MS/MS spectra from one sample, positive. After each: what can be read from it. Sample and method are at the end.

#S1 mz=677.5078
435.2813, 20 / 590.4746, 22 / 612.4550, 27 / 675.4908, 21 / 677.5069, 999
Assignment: Tentative composition C37H70N2NaO7+. A better scan would help confirm this. Retention 1414 s.

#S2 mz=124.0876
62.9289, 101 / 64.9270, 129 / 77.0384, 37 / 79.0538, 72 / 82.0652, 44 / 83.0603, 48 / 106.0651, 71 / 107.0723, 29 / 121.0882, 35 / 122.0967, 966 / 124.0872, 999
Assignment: Tentative composition C6H10N3+. This spectrum alone may not be enough to confirm it. Retention 1440 s.

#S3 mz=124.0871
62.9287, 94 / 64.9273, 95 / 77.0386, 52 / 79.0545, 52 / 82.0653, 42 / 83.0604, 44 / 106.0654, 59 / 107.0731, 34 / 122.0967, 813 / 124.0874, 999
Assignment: Tentative composition C6H10N3+. Retention 1466 s.

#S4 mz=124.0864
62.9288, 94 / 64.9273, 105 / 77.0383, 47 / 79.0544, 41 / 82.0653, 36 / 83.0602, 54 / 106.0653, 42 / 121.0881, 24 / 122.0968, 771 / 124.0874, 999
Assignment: Tentative composition C6H10N3+. Retention 1446 s.

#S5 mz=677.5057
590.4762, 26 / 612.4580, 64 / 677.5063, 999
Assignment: Tentatively CC(C)CCCCCCCCCCCC(=O)OC(CCCCCCCCCCCC(C)C)CC(=O)NCC(=O)NC(CO)C(=O)O or a related isomer (C37H70N2O7, [M+Na]+). A better scan would help confirm this. Retention 1413 s.
Structure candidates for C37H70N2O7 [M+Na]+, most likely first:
CC(C)CCCCCCCCCCCC(=O)OC(CCCCCCCCCCCC(C)C)CC(=O)NCC(=O)NC(CO)C(=O)O, p=0.59
other, p=0.41

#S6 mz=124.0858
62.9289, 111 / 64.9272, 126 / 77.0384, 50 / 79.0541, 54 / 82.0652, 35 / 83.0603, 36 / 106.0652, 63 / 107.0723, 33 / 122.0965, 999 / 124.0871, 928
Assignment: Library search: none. No formula scored well. Fragments with one fitting formula: 79.0541 C6H7+, 77.0384 C6H5+. Retention 1434 s.

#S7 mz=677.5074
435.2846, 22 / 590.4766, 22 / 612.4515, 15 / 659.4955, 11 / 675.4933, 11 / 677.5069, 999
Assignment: Tentatively CC(C)CCCCCCCCCCCC(=O)OC(CCCCCCCCCCCC(C)C)CC(=O)NCC(=O)NC(CO)C(=O)O or a related isomer (C37H70N2O7, [M+Na]+). A better scan would help confirm this. Retention 1415 s.
Structure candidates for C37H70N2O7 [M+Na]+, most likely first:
CC(C)CCCCCCCCCCCC(=O)OC(CCCCCCCCCCCC(C)C)CC(=O)NCC(=O)NC(CO)C(=O)O, p=0.58
other, p=0.42
Fragment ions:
435.2846 = C22H40N2NaO5+
659.4955 = C37H68N2NaO6+ (H2O lost)
677.5069 = C37H70N2NaO7+ (precursor)

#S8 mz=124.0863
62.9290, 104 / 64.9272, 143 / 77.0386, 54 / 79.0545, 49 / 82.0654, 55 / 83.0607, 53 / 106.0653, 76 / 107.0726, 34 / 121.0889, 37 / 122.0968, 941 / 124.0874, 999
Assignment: Tentative composition C6H10N3+. This spectrum alone may not be enough to confirm it. Retention 1448 s.

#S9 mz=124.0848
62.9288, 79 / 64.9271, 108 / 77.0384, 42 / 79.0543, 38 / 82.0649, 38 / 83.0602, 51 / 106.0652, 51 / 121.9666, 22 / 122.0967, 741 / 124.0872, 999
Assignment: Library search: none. No formula scored well. Fragments with one fitting formula: 83.0602 C4H7N2+, 82.0649 C5H8N+. Retention 1451 s.

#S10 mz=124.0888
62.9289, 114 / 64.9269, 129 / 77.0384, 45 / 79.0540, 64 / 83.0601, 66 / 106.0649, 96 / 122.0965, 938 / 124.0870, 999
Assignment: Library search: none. No formula scored well. Fragments with one fitting formula: 79.0540 C6H7+. Retention 1408 s.

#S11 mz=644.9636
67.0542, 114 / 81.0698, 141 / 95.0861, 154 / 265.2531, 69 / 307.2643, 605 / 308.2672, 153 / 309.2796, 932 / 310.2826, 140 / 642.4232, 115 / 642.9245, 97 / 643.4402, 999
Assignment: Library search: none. No formula scored well. Fragments with one fitting formula: 95.0861 C7H11+, 81.0698 C6H9+, 67.0542 C5H7+. Retention 1472 s.

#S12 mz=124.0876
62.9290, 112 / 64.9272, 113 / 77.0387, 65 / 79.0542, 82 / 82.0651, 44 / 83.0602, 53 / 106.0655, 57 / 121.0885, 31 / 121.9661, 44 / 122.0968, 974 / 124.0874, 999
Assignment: Tentative composition C6H10N3+. Retention 1469 s.

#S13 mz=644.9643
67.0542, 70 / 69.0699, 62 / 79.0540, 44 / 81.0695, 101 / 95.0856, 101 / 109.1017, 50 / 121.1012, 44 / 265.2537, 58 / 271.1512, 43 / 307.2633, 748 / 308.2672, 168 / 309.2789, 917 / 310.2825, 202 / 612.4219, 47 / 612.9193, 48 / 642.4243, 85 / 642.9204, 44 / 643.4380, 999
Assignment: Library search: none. No formula scored well. Fragments with one fitting formula: 109.1017 C8H13+, 95.0856 C7H11+, 81.0695 C6H9+, 69.0699 C5H9+, 67.0542 C5H7+. Retention 1473 s.

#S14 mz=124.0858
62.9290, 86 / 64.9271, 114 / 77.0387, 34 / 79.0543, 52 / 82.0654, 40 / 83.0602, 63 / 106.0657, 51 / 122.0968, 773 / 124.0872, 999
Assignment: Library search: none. No formula scored well. Fragments with one fitting formula: 83.0602 C4H7N2+, 82.0654 C5H8N+, 79.0543 C6H7+. Retention 1445 s.

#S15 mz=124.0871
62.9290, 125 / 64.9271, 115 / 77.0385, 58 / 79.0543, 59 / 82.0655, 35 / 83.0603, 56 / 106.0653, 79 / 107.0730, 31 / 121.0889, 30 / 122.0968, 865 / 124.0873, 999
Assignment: Tentative composition C6H10N3+. This spectrum alone may not be enough to confirm it. Retention 1470 s.

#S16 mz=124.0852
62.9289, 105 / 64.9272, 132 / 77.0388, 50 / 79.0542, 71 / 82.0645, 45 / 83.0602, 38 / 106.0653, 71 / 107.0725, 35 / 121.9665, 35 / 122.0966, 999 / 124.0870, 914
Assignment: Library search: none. No formula scored well. Fragments with one fitting formula: 79.0542 C6H7+, 77.0388 C6H5+. Retention 1425 s.

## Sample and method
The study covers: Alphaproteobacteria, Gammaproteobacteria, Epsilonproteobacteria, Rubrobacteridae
MS platform: maXis
Study design: Sixty difficult-to-grow marine and terrestrial bacterial strains from four phyla were cultivated and their intracellular metabolomes profiled by LC-MS/MS. The aim was to compare metabolic potential across strains and phyla and pre-select promising producers of novel natural products. The design has one extract per strain and no treatment groups.
This injection: material: bacterial cells; extract: acetone extract of biomass; method: C18 reversed phase, positive ESI, maXis QToF
Title: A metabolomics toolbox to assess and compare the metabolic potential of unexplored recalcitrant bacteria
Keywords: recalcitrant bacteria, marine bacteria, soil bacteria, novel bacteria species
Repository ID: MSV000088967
